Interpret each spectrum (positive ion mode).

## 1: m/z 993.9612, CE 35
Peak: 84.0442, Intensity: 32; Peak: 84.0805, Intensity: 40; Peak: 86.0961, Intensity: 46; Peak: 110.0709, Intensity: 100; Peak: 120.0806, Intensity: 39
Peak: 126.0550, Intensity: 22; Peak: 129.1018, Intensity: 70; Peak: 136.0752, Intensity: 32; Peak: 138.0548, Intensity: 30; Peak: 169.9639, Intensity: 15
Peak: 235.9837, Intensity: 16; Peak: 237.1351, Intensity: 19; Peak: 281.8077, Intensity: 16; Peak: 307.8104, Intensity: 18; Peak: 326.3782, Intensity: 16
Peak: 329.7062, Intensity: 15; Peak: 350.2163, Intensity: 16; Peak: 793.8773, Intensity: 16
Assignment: Small ions: 138.0548 C7H8NO2+, 136.0752 C8H10NO+, 129.1018 C6H13N2O+, 120.0806 C8H10N+, 110.0709 C5H8N3+, 86.0961 C5H12N+, 84.0805 C5H10N+, 84.0442 C4H6NO+. No formula scored well. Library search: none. Elutes at 7.5 min.

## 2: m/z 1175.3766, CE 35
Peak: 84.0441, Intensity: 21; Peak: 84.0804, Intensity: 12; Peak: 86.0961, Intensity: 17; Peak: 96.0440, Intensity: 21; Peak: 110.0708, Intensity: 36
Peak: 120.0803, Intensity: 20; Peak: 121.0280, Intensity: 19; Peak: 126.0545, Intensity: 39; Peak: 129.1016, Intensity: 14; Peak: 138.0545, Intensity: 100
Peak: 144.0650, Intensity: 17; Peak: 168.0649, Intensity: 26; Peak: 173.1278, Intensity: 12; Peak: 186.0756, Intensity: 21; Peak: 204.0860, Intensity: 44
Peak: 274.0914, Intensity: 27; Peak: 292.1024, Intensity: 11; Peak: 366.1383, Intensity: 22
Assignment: Small ions: 168.0649 C8H10NO3+, 138.0545 C7H8NO2+, 126.0545 C6H8NO2+, 120.0803 C8H10N+, 110.0708 C5H8N3+, 96.0440 C5H6NO+, 86.0961 C5H12N+, 84.0441 C4H6NO+. No formula scored well. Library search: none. Elutes at 7.4 min.

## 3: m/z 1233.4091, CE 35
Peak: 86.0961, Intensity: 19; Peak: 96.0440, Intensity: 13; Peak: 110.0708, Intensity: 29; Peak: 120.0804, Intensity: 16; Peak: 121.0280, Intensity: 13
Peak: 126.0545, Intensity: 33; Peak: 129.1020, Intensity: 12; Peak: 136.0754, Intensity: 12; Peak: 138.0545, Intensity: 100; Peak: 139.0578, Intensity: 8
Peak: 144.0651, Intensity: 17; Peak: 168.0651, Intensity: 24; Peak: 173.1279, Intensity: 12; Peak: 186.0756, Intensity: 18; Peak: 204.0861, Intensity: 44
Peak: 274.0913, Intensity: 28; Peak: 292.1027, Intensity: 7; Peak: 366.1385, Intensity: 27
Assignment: Small ions: 168.0651 C8H10NO3+, 144.0651 C6H10NO3+, 138.0545 C7H8NO2+, 126.0545 C6H8NO2+, 120.0804 C8H10N+, 110.0708 C5H8N3+, 96.0440 C5H6NO+, 86.0961 C5H12N+. No formula scored well. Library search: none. Elutes at 7.4 min.

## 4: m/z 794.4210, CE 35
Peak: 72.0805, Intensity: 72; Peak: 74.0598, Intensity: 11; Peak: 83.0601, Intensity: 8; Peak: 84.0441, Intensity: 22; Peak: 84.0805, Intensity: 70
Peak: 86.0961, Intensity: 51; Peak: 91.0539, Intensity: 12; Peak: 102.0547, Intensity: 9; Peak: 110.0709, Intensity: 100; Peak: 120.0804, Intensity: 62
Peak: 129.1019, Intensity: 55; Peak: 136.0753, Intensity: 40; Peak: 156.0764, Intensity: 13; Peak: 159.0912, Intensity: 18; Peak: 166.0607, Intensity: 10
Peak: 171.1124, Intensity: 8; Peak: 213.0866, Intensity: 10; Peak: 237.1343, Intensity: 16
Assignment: Small ions: 136.0753 C8H10NO+, 129.1019 C6H13N2O+, 120.0804 C8H10N+, 110.0709 C5H8N3+, 86.0961 C5H12N+, 84.0805 C5H10N+, 84.0441 C4H6NO+, 72.0805 C4H10N+. No formula scored well. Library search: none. Elutes at 7.6 min.

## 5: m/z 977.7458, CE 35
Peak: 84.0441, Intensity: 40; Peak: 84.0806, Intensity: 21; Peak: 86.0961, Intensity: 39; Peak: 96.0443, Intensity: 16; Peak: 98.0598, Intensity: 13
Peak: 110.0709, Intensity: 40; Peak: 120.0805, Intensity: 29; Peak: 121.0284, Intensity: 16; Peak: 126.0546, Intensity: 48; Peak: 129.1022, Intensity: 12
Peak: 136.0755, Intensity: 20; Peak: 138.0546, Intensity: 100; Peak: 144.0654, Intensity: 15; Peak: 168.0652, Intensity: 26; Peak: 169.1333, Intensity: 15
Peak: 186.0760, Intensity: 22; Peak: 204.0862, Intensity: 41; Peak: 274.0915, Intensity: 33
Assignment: Small ions: 168.0652 C8H10NO3+, 138.0546 C7H8NO2+, 126.0546 C6H8NO2+, 120.0805 C8H10N+, 110.0709 C5H8N3+, 86.0961 C5H12N+, 84.0806 C5H10N+, 84.0441 C4H6NO+. No formula scored well. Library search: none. Elutes at 7.4 min.

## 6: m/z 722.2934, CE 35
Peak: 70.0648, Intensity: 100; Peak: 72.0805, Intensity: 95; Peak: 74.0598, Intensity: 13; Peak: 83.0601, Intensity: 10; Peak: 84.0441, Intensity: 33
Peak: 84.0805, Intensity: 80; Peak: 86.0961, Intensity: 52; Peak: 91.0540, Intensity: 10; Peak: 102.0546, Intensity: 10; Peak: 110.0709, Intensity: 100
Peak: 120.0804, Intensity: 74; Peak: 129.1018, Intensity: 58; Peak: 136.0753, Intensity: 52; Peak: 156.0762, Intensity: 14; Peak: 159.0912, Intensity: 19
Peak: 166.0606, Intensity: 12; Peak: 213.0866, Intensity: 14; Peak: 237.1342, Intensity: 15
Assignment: Small ions: 136.0753 C8H10NO+, 129.1018 C6H13N2O+, 120.0804 C8H10N+, 110.0709 C5H8N3+, 86.0961 C5H12N+, 84.0805 C5H10N+, 72.0805 C4H10N+, 70.0648 C4H8N+. Ranked ion formulas (unconfirmed): C25H48N5O19+, score 0.08. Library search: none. The spectrum may be mixed. Elutes at 7.5 min.

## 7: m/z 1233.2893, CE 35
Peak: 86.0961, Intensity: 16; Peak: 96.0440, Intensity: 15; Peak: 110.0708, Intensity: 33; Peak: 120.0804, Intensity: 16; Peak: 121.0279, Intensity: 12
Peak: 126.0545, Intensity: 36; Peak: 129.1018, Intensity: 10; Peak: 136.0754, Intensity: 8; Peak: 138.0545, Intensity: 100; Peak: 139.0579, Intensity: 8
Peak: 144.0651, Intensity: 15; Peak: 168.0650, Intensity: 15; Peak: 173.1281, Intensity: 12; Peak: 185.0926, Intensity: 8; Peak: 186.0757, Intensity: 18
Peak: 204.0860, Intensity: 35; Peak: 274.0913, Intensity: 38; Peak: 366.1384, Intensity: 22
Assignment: Small ions: 168.0650 C8H10NO3+, 144.0651 C6H10NO3+, 138.0545 C7H8NO2+, 126.0545 C6H8NO2+, 120.0804 C8H10N+, 110.0708 C5H8N3+, 96.0440 C5H6NO+, 86.0961 C5H12N+. No formula scored well. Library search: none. Elutes at 7.4 min.

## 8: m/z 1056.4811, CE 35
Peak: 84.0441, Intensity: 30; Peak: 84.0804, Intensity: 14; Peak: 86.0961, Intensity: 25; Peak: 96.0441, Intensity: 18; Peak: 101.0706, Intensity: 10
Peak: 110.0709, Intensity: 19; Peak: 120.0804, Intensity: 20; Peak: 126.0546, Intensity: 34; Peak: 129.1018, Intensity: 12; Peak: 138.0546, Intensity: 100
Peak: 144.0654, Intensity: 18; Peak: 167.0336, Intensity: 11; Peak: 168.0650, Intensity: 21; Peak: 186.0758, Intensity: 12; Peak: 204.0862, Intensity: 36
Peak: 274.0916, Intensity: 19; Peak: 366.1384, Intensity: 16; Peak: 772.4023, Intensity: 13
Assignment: Small ions: 168.0650 C8H10NO3+, 138.0546 C7H8NO2+, 126.0546 C6H8NO2+, 120.0804 C8H10N+, 110.0709 C5H8N3+, 96.0441 C5H6NO+, 86.0961 C5H12N+, 84.0441 C4H6NO+. No formula scored well. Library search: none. Elutes at 7.4 min.

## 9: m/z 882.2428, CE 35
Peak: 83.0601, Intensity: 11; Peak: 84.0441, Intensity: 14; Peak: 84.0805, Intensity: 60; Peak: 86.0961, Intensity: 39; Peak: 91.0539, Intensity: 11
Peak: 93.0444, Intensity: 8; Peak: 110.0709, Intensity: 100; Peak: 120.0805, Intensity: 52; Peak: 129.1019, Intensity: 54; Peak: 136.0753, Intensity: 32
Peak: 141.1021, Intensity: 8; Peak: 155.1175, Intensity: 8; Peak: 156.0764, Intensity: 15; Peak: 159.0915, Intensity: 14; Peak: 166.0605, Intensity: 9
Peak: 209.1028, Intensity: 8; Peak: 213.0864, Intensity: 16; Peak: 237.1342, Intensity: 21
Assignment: Small ions: 156.0764 C6H10N3O2+, 136.0753 C8H10NO+, 129.1019 C6H13N2O+, 120.0805 C8H10N+, 110.0709 C5H8N3+, 86.0961 C5H12N+, 84.0805 C5H10N+, 84.0441 C4H6NO+. No formula scored well. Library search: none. The spectrum may be mixed. Elutes at 7.5 min.

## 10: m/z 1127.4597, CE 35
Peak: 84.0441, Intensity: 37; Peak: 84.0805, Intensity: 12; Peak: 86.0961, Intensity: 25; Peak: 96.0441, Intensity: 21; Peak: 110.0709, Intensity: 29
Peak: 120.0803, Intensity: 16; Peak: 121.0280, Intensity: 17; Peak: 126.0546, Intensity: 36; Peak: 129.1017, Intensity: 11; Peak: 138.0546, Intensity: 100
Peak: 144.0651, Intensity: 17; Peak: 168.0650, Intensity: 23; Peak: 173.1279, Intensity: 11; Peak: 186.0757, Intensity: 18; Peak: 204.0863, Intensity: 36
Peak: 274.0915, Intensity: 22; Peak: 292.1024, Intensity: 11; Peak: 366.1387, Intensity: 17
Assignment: Small ions: 168.0650 C8H10NO3+, 144.0651 C6H10NO3+, 138.0546 C7H8NO2+, 126.0546 C6H8NO2+, 110.0709 C5H8N3+, 96.0441 C5H6NO+, 86.0961 C5H12N+, 84.0441 C4H6NO+. No formula scored well. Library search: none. Elutes at 7.4 min.

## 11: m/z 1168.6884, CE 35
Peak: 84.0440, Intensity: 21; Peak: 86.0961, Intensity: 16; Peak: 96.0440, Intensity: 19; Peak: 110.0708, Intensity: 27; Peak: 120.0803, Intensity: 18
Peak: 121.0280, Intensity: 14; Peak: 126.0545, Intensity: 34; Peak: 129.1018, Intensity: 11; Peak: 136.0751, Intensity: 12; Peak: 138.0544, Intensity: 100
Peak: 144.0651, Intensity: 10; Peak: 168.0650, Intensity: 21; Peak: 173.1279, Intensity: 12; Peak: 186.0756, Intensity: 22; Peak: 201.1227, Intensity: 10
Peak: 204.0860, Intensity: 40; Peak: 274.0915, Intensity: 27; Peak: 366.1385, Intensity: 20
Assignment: Small ions: 168.0650 C8H10NO3+, 138.0544 C7H8NO2+, 126.0545 C6H8NO2+, 120.0803 C8H10N+, 110.0708 C5H8N3+, 96.0440 C5H6NO+, 86.0961 C5H12N+, 84.0440 C4H6NO+. No formula scored well. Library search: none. Elutes at 7.4 min.

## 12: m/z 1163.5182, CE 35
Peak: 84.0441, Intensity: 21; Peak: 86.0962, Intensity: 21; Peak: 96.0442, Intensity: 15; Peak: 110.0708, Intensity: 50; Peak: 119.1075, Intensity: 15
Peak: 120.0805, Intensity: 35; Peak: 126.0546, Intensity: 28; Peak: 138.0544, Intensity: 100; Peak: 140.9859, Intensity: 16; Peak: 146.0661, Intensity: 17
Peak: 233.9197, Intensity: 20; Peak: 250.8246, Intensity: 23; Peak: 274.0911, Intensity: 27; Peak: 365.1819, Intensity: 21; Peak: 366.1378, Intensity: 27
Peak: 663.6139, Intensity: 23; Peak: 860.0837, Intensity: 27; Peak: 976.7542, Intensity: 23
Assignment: Small ions: 138.0544 C7H8NO2+, 126.0546 C6H8NO2+, 120.0805 C8H10N+, 110.0708 C5H8N3+, 96.0442 C5H6NO+, 86.0962 C5H12N+, 84.0441 C4H6NO+. No formula scored well. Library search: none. Elutes at 7.4 min.

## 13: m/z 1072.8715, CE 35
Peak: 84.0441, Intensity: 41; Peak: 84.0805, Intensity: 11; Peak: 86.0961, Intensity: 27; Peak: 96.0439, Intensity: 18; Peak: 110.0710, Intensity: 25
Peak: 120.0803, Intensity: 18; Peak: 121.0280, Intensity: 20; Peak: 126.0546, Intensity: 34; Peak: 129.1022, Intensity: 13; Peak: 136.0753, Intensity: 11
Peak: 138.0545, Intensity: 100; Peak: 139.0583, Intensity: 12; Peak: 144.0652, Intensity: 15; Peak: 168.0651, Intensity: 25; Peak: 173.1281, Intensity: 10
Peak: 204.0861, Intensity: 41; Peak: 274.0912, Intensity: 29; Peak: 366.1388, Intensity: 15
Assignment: Small ions: 168.0651 C8H10NO3+, 138.0545 C7H8NO2+, 126.0546 C6H8NO2+, 120.0803 C8H10N+, 110.0710 C5H8N3+, 96.0439 C5H6NO+, 86.0961 C5H12N+, 84.0441 C4H6NO+. No formula scored well. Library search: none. Elutes at 7.4 min.

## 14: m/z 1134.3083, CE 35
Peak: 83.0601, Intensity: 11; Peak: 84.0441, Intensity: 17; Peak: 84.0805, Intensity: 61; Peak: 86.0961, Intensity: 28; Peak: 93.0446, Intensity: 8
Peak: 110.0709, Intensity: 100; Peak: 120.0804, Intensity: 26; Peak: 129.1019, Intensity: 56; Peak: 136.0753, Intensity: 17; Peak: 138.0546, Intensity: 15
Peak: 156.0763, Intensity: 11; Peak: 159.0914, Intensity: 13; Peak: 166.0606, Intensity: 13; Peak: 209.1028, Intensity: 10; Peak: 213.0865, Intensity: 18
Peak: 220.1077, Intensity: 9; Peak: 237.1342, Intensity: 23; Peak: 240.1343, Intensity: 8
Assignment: Small ions: 138.0546 C7H8NO2+, 136.0753 C8H10NO+, 129.1019 C6H13N2O+, 120.0804 C8H10N+, 110.0709 C5H8N3+, 86.0961 C5H12N+, 84.0805 C5H10N+, 84.0441 C4H6NO+. No formula scored well. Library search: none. Elutes at 7.5 min.

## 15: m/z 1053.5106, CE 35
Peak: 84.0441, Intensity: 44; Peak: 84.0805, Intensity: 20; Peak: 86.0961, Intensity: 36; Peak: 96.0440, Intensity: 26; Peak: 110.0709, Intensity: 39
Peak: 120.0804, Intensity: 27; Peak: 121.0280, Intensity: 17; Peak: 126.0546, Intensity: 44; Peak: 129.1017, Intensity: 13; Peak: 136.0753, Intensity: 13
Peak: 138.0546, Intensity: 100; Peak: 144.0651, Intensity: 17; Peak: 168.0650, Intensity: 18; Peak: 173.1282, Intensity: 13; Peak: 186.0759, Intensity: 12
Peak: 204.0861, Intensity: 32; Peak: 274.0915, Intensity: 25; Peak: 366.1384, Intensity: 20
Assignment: Small ions: 138.0546 C7H8NO2+, 126.0546 C6H8NO2+, 120.0804 C8H10N+, 110.0709 C5H8N3+, 96.0440 C5H6NO+, 86.0961 C5H12N+, 84.0805 C5H10N+, 84.0441 C4H6NO+. No formula scored well. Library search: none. Elutes at 7.4 min.

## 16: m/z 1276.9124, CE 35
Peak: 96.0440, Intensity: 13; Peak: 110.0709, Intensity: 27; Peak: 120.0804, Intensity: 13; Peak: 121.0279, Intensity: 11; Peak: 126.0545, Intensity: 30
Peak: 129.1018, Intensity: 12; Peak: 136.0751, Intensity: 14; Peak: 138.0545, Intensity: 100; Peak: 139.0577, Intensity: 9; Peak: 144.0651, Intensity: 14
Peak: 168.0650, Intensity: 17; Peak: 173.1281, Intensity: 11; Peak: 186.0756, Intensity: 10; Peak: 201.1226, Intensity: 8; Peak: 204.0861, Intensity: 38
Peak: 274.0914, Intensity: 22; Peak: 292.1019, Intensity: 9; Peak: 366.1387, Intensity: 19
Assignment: Small ions: 168.0650 C8H10NO3+, 144.0651 C6H10NO3+, 138.0545 C7H8NO2+, 136.0751 C8H10NO+, 126.0545 C6H8NO2+, 120.0804 C8H10N+, 110.0709 C5H8N3+, 96.0440 C5H6NO+. No formula scored well. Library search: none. Elutes at 7.4 min.

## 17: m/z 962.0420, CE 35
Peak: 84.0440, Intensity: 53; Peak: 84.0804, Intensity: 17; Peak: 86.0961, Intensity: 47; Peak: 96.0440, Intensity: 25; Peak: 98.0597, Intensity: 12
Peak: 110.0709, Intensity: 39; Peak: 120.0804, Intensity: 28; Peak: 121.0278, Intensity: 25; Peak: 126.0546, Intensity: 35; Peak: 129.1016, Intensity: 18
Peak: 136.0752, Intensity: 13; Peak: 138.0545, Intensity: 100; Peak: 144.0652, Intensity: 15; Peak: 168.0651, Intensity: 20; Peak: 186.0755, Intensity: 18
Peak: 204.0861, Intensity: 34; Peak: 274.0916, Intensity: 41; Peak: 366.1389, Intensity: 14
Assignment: Small ions: 138.0545 C7H8NO2+, 126.0546 C6H8NO2+, 121.0278 C7H5O2+, 120.0804 C8H10N+, 110.0709 C5H8N3+, 96.0440 C5H6NO+, 86.0961 C5H12N+, 84.0440 C4H6NO+. No formula scored well. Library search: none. Elutes at 7.4 min.

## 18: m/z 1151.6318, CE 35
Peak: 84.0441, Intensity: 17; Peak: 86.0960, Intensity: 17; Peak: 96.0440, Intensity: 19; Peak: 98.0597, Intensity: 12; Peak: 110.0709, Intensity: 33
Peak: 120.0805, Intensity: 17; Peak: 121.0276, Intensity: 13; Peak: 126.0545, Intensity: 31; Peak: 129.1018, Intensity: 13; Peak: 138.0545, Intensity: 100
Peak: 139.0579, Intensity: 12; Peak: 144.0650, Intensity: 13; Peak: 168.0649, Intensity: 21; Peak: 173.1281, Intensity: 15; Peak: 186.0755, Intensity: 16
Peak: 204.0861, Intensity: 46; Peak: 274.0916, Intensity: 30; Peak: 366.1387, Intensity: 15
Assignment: Small ions: 168.0649 C8H10NO3+, 138.0545 C7H8NO2+, 126.0545 C6H8NO2+, 120.0805 C8H10N+, 110.0709 C5H8N3+, 96.0440 C5H6NO+, 86.0960 C5H12N+, 84.0441 C4H6NO+. No formula scored well. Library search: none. Elutes at 7.4 min.

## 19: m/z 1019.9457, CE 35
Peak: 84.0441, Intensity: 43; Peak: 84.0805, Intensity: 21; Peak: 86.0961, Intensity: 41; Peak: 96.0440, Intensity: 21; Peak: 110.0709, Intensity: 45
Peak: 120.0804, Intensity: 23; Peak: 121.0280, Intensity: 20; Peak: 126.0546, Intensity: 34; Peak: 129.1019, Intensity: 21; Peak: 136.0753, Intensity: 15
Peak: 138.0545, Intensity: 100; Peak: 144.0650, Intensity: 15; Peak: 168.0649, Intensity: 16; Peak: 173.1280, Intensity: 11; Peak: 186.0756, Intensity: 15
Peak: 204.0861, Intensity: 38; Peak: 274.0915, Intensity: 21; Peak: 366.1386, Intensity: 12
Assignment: Small ions: 138.0545 C7H8NO2+, 129.1019 C6H13N2O+, 126.0546 C6H8NO2+, 120.0804 C8H10N+, 110.0709 C5H8N3+, 86.0961 C5H12N+, 84.0805 C5H10N+, 84.0441 C4H6NO+. No formula scored well. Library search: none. Elutes at 7.4 min.

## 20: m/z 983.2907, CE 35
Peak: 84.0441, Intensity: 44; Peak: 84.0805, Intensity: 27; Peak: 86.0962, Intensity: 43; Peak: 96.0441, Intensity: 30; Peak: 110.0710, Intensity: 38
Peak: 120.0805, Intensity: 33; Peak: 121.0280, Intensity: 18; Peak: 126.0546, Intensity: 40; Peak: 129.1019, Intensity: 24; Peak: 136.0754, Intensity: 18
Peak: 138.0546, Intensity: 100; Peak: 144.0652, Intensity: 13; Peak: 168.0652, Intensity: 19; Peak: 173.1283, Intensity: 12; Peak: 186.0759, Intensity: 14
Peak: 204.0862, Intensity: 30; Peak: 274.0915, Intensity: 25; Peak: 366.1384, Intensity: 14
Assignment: Small ions: 138.0546 C7H8NO2+, 126.0546 C6H8NO2+, 120.0805 C8H10N+, 110.0710 C5H8N3+, 96.0441 C5H6NO+, 86.0962 C5H12N+, 84.0805 C5H10N+, 84.0441 C4H6NO+. No formula scored well. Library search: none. Elutes at 7.4 min.

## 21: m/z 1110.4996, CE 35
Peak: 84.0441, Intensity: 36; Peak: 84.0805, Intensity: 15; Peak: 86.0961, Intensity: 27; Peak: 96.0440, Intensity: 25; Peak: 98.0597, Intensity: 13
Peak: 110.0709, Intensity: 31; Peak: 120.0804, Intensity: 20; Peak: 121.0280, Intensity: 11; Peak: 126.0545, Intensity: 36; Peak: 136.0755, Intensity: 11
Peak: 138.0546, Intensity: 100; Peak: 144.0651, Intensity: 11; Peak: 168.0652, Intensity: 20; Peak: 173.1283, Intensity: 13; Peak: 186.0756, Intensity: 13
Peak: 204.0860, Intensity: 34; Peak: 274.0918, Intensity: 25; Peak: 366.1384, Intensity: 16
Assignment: Small ions: 168.0652 C8H10NO3+, 138.0546 C7H8NO2+, 126.0545 C6H8NO2+, 120.0804 C8H10N+, 110.0709 C5H8N3+, 96.0440 C5H6NO+, 86.0961 C5H12N+, 84.0441 C4H6NO+. No formula scored well. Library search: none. The spectrum may be mixed. Elutes at 7.4 min.

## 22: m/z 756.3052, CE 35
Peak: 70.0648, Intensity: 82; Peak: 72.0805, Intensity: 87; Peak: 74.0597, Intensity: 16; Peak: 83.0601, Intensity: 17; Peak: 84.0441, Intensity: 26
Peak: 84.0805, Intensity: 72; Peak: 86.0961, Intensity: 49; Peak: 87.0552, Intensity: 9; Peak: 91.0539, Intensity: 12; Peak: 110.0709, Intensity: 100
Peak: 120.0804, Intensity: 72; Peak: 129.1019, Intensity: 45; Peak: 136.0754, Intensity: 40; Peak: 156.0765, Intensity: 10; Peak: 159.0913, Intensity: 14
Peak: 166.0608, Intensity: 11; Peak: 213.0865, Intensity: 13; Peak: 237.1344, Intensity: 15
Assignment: Likely multiply charged ion. This ion alone may not settle the call. The spectrum may be mixed. Elutes at 7.5 min.

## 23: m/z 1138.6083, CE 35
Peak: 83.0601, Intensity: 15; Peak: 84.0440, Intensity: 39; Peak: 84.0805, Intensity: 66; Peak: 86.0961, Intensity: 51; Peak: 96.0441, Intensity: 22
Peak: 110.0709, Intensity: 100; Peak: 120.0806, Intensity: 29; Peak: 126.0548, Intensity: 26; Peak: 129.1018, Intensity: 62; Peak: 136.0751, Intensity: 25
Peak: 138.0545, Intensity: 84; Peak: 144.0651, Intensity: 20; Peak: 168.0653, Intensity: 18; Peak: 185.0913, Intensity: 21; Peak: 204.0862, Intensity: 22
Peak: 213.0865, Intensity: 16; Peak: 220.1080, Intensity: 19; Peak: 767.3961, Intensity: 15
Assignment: Small ions: 138.0545 C7H8NO2+, 129.1018 C6H13N2O+, 126.0548 C6H8NO2+, 120.0806 C8H10N+, 110.0709 C5H8N3+, 86.0961 C5H12N+, 84.0805 C5H10N+, 84.0440 C4H6NO+. No formula scored well. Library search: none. Elutes at 7.5 min.

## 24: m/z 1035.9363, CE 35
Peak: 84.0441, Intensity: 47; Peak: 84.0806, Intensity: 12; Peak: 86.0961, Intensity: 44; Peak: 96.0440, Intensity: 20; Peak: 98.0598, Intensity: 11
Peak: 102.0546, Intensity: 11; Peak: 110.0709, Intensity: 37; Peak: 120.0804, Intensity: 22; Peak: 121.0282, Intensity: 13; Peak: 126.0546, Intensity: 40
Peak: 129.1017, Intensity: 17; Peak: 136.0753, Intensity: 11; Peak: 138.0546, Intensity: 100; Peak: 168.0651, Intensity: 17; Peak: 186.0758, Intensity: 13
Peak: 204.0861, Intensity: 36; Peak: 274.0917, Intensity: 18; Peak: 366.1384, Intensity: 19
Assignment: Small ions: 168.0651 C8H10NO3+, 138.0546 C7H8NO2+, 126.0546 C6H8NO2+, 120.0804 C8H10N+, 110.0709 C5H8N3+, 96.0440 C5H6NO+, 86.0961 C5H12N+, 84.0441 C4H6NO+. No formula scored well. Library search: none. Elutes at 7.4 min.

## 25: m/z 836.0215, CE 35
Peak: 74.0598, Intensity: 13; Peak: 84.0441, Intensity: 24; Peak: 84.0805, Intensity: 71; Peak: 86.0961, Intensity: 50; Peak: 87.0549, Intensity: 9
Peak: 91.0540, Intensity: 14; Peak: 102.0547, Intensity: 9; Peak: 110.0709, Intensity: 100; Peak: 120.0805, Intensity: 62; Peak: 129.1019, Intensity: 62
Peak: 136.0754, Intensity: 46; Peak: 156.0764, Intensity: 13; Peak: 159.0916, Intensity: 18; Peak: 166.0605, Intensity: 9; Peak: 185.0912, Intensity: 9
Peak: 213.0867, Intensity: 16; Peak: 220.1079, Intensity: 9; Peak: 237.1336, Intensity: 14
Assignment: Small ions: 159.0916 C10H11N2+, 136.0754 C8H10NO+, 129.1019 C6H13N2O+, 120.0805 C8H10N+, 110.0709 C5H8N3+, 86.0961 C5H12N+, 84.0805 C5H10N+, 84.0441 C4H6NO+. No formula scored well. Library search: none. The spectrum may be mixed. Elutes at 7.5 min.

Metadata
Source: Homo sapiens
MS platform: Thermo Orbitrap Fusion Lumos Tribrid
Sample metadata: time: day 28 after CAR T infusion; material: bone marrow serum; clinical group: leukemia, short-term responder to CD19 CAR T therapy; treatment: CD19 CAR T cell therapy; method: reversed-phase positive; sample source: Bone marrow serum
Project: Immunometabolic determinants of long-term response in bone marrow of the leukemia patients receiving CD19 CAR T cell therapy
